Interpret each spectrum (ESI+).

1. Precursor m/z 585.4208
strong (>30%): 114.0914 [C6H12NO+] 585.4219 [C30H57N4O7+ (precursor)]
medium (5-30%): 96.0808 [C6H10N+] 115.0754 [C6H11O2+] 209.1650 [C12H21N2O+] 227.1754 [C12H23N2O2+] 228.1592 [C12H22NO3+] 322.2490 [C18H32N3O2+] 340.2597 [C18H34N3O3+] 342.2279 [C18H32NO5+] 359.2534 [C18H35N2O5+] 472.3377 [C24H46N3O6+ (C6H11NO lost)] 567.4137 [C30H55N4O6+ (H2O lost)]
weak (<5%): 79.0544 113.1073 [C6H13N2+] 115.0947 170.1177 210.1490 226.1919 [C12H24N3O+] 242.1751 [C13H24NO3+] 246.1687 341.2425 [C18H33N2O4+] 440.3107 453.3432 [C24H45N4O4+ (C6H12O3 lost)] 454.3248 455.3129 [C24H43N2O6+ (C6H14N2O lost)] 553.3907 568.3976 [C30H54N3O7+ (NH3 lost)]
Identity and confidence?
Tentative composition C30H57N4O7+. Retention 236 s.

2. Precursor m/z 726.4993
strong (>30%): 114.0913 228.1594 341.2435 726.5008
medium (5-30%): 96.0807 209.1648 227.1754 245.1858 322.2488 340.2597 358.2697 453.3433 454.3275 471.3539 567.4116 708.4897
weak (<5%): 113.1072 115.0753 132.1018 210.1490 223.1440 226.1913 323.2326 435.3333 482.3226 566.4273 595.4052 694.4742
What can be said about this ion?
Small ions: 114.0913 C6H12NO+, 96.0807 C6H10N+. No confident formula. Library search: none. Retention 238 s.

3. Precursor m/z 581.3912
strong (>30%): 114.0913 [C6H12NO+] 182.1175 [C10H16NO2+] 210.1124 [C11H16NO3+] 242.1750 [C13H24NO3+] 581.3898 [C30H53N4O7+ (precursor)]
medium (5-30%): 96.0807 [C6H10N+] 129.0910 [C7H13O2+] 146.1175 [C7H16NO2+] 192.1017 [C11H14NO2+] 209.1290 [C11H17N2O2+] 209.1647 [C12H21N2O+] 227.1755 [C12H23N2O2+] 228.1594 [C12H22NO3+] 241.1910 [C13H25N2O2+] 259.2016 [C13H27N2O3+] 341.2432 [C18H33N2O4+] 354.2754 [C19H36N3O3+] 355.2592 [C19H35N2O4+] 372.2856 [C19H38N3O4+] 563.3818 [C30H51N4O6+ (H2O lost)]
weak (<5%): 113.1070 152.1070 194.1178 [C11H16NO2+] 322.2122 [C17H28N3O3+] 323.1957 435.2973 436.2795 549.3643 [C29H49N4O6+ (CH4O lost)]
Which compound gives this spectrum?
Ion C30H53N4O7+, likely [M+H]+ of C30H52N4O7; structure open. Retention 240 s.
Structure candidates for C30H52N4O7 [M+H]+, most likely first: 0.14 COC(=O)CCCCCNC(=O)CCCCCNC(=O)CCCCCNC(=O)CCCCCN1C(=O)CC(C)C1=O (in silico) | 0.86 none of these

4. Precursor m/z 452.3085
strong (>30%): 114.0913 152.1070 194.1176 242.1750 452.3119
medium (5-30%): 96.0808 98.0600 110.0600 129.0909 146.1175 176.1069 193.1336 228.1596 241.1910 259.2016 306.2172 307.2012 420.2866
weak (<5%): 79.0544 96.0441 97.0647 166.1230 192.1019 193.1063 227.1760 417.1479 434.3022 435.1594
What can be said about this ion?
Small ions: 152.1070 C9H14NO+, 146.1175 C7H16NO2+, 129.0909 C7H13O2+, 114.0913 C6H12NO+, 110.0600 C6H8NO+, 98.0600 C5H8NO+, 96.0808 C6H10N+. No confident formula. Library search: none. Retention 240 s.

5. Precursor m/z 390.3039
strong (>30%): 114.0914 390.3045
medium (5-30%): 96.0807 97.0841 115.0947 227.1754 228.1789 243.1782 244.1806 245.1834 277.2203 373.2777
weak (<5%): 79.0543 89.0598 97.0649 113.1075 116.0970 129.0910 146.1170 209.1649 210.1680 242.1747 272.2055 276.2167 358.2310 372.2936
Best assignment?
Precursor loses NH3 to 373.2777. Small ions: 114.0914 C6H12NO+, 96.0807 C6H10N+. No confident formula. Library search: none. Retention 243 s.

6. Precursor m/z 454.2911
strong (>30%): 114.0913 [C6H12NO+]
medium (5-30%): 129.0909 [C7H13O2+] 146.1175 [C7H16NO2+] 241.1910 [C13H25N2O2+] 242.1750 [C13H24NO3+] 259.2016 [C13H27N2O3+ (C10H13NO3 lost)] 454.2910 [C23H40N3O6+ (precursor)]
weak (<5%): 96.0807 100.0392 113.1073 168.1018 227.1753 228.1596 308.1967
What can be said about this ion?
Ion C23H40N3O6+, likely [M+H]+ of C23H39N3O6; structure open. Retention 245 s.
Structure candidates for C23H39N3O6 [M+H]+, most likely first: 0.11 COC(=O)CCCCCNC(=O)CCCCCNC(=O)CCCCCN1C(=O)CCC1=O (in silico) | 0.89 none of these

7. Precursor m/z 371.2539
strong (>30%): 114.0913 [C6H12NO+] 152.1069 [C9H14NO+] 194.1175 [C11H16NO2+ (C8H19NO3 lost)] 339.2278 [C18H31N2O4+ (CH4O lost)]
medium (5-30%): 98.0600 [C5H8NO+] 110.0599 [C6H8NO+] 129.0909 [C7H13O2+] 146.1175 [C7H16NO2+] 176.1069 [C11H14NO+ (C8H21NO4 lost)] 193.1335 [C11H17N2O+ (C8H18O4 lost)]
weak (<5%): 96.0807 97.0647 166.1226 180.1019 242.1749 307.2016
Annotation?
Tentative composition C19H35N2O5+. Retention 245 s.

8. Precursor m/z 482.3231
strong (>30%): 114.0913 [C6H12NO+] 242.1749 [C13H24NO3+] 482.3224 [C25H44N3O6+ (precursor)]
medium (5-30%): 83.0492 [C5H7O+] 96.0807 [C6H10N+] 129.0909 [C7H13O2+] 146.1174 [C7H16NO2+] 206.1174 [C12H16NO2+] 224.1281 [C12H18NO3+] 228.1594 [C12H22NO3+] 241.1909 [C13H25N2O2+] 259.2015 [C13H27N2O3+] 355.2589 [C19H35N2O4+ (C6H9NO2 lost)] 398.2648 [C20H36N3O5+ (C5H8O lost)] 464.3118 [C25H42N3O5+ (H2O lost)]
weak (<5%): 111.0441 113.1072 178.1224 209.1647 223.1441 [C12H19N2O2+] 227.1752 336.2278 337.2119 [C18H29N2O4+ (C7H15NO2 lost)] 354.2752 450.2960 [C24H40N3O5+ (CH4O lost)]
What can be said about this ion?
Ion C25H44N3O6+, likely [M+H]+ of C25H43N3O6; structure open. Retention 245 s.

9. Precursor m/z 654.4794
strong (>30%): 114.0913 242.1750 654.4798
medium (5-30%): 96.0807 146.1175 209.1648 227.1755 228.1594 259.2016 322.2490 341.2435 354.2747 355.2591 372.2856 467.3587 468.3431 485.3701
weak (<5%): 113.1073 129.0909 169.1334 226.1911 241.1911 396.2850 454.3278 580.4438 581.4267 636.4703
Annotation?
Small ions: 146.1175 C7H16NO2+, 114.0913 C6H12NO+, 96.0807 C6H10N+. No confident formula. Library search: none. Retention 245 s.

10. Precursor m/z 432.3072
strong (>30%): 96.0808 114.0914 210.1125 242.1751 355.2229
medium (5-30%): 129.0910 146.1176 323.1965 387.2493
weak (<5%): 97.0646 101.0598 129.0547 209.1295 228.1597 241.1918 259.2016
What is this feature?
Precursor loses C2H7N to 387.2493. Small ions: 146.1176 C7H16NO2+, 129.0910 C7H13O2+, 114.0914 C6H12NO+, 96.0808 C6H10N+. Ranked ion formulas (unconfirmed): C21H42N3O6+, score 0.44. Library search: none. Retention 246 s.

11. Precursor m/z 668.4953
strong (>30%): 114.0913 [C6H12NO+] 228.1595 [C12H22NO3+] 341.2436 [C18H33N2O4+] 668.4958 [C35H66N5O7+ (precursor)]
medium (5-30%): 96.0807 [C6H10N+] 209.1648 [C12H21N2O+] 227.1755 [C12H23N2O2+] 245.1860 [C12H25N2O3+] 322.2489 [C18H32N3O2+] 340.2597 [C18H34N3O3+] 358.2699 [C18H36N3O4+] 453.3436 [C24H45N4O4+] 454.3275 [C24H44N3O5+] 471.3540 [C24H47N4O5+ (C11H19NO2 lost)] 566.4272 [C30H56N5O5+ (C5H10O2 lost)] 567.4115 [C30H55N4O6+ (C5H11NO lost)] 650.4857 [C35H64N5O6+ (H2O lost)]
weak (<5%): 113.1072 115.0754 132.1018 197.1646 210.1489 226.1915 424.3162 435.3335 537.4002 584.4388
What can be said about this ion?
Ion C35H66N5O7+, likely [M+H]+ of C35H65N5O7; structure open. Retention 247 s.
Structure candidates for C35H65N5O7 [M+H]+, most likely first: 0.07 CCCCC(=O)NCCCCCC(=O)NCCCCCC(=O)NCCCCCC(=O)NCCCCCC(=O)NCCCCCC(=O)O (in silico) | 0.03 CC(C)CC(=O)NCCCCCC(=O)NCCCCCC(=O)NCCCCCC(=O)NCCCCCC(=O)NCCCCCC(=O)O (in silico) | 0.90 none of these

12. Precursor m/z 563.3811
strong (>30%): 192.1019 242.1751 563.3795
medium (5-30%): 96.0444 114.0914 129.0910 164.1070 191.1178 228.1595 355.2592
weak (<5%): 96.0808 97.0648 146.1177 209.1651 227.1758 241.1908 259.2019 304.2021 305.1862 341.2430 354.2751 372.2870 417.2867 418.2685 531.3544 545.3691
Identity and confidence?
Small ions: 164.1070 C10H14NO+, 129.0910 C7H13O2+, 114.0914 C6H12NO+, 96.0444 C5H6NO+. Ranked ion formulas (unconfirmed): C30H51N4O6+, score 0.42; C28H56N2O7P+, score 0.29. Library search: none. Retention 247 s.

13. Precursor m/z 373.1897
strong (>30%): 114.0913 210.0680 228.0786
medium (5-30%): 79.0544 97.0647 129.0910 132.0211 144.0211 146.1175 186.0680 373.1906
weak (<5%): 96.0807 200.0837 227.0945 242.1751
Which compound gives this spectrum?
Small ions: 146.1175 C7H16NO2+, 129.0910 C7H13O2+, 114.0913 C6H12NO+, 97.0647 C6H9O+, 79.0544 C6H7+. No confident formula. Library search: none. Retention 248 s.

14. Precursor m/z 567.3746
strong (>30%): 114.0913 [C6H12NO+] 567.3748 [C29H51N4O7+ (precursor)]
medium (5-30%): 129.0909 [C7H13O2+] 146.1175 [C7H16NO2+] 228.1594 [C12H22NO3+] 241.1910 [C13H25N2O2+] 242.1750 [C13H24NO3+] 259.2016 [C13H27N2O3+] 341.2435 [C18H33N2O4+] 354.2751 [C19H36N3O3+] 355.2591 [C19H35N2O4+] 372.2858 [C19H38N3O4+ (C10H13NO3 lost)]
weak (<5%): 96.0807 [C6H10N+] 113.1073 209.1649 [C12H21N2O+] 227.1753 [C12H23N2O2+] 308.1964 535.3500 549.3624
Identity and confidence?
Tentative composition C29H51N4O7+. Retention 249 s.

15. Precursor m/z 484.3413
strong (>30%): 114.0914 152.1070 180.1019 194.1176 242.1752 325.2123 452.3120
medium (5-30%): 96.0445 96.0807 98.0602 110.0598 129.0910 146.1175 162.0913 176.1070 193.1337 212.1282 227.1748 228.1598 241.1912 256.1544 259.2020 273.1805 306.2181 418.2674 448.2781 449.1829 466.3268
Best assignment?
Ranked ion formulas (unconfirmed): C23H51NO7P+, score 0.59. The first would be C23H50NO7P as [M+H]+. If C23H51NO7P+: main product ions: 466.3268 C23H49NO6P+, 452.3120 C22H47NO6P+, 325.2123 C15H34O5P+, 306.2181 C15H33NO3P+, 256.1544 C13H22NO4+, 242.1752 C13H24NO3+, 228.1598 C12H22NO3+, 212.1282 C11H18NO3+, 194.1176 C11H16NO2+, 180.1019 C10H14NO2+, 176.1070 C11H14NO+, 162.0913 C10H12NO+, 152.1070 C9H14NO+, 146.1175 C7H16NO2+, 129.0910 C7H13O2+, 114.0914 C6H12NO+, 110.0598 C6H8NO+, 98.0602 C5H8NO+, 96.0807 C6H10N+, 96.0445 C5H6NO+. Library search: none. Retention 250 s.

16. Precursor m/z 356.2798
strong (>30%): 356.2797 [C20H38NO4+ (precursor)]
medium (5-30%): 81.0700 [C6H9+] 114.0913 [C6H12NO+] 123.1167 [C9H15+]
weak (<5%): 79.0544 95.0854 [C7H11+] 96.0807 [C6H10N+] 98.0964 [C6H12N+] 100.0756 115.0948 119.0856 [C9H11+] 121.1012 129.0907 146.1174 [C7H16NO2+] 147.0804 [C10H11O+] 154.1589 [C10H20N+] 165.0909 [C10H13O2+ (C10H25NO2 lost)] 175.0754 [C11H11O2+ (C9H27NO2 lost)] 193.0496 193.0859 [C11H13O3+ (C9H25NO lost)] 203.1274 [C10H19O4+ (C10H19N lost)] 211.0602 228.1596 293.1384 321.1322 321.1700 338.1960 339.1431
Best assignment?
Tentative composition C20H38NO4+. Retention 250 s.

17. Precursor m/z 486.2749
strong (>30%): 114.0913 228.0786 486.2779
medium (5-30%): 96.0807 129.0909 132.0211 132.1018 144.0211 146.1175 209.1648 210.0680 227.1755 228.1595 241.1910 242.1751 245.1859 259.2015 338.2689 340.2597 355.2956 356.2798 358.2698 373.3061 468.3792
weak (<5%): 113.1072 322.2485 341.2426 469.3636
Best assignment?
Small ions: 146.1175 C7H16NO2+, 132.1018 C6H14NO2+, 114.0913 C6H12NO+, 96.0807 C6H10N+. No confident formula. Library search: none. Retention 252 s.

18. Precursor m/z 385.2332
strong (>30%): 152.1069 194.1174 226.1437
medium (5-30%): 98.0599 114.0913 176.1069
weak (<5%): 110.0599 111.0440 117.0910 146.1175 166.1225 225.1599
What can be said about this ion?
Ranked ion formulas (unconfirmed): C19H33N2O6+, score 0.62. The first would be C19H32N2O6 as [M+H]+. If C19H33N2O6+: fragment formulas: 226.1437 C12H20NO3+, 194.1174 C11H16NO2+, 176.1069 C11H14NO+, 152.1069 C9H14NO+, 146.1175 C7H16NO2+, 114.0913 C6H12NO+, 98.0599 C5H8NO+. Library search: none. Retention 252 s.

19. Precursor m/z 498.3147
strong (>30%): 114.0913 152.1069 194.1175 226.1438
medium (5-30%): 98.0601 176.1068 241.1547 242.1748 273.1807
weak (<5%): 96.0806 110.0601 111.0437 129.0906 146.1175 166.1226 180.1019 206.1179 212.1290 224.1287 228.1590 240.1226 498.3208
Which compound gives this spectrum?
Small ions: 152.1069 C9H14NO+, 114.0913 C6H12NO+, 98.0601 C5H8NO+. No confident formula. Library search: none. Retention 253 s.

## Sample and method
Source given for the study: environmental samples
Mass spectrometer: Q Exactive
Material: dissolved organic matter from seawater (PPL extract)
Extract: solid phase extraction (PPL), methanol
Method: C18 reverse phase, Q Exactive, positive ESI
Dataset: Lab ETNP 2017 and 2018
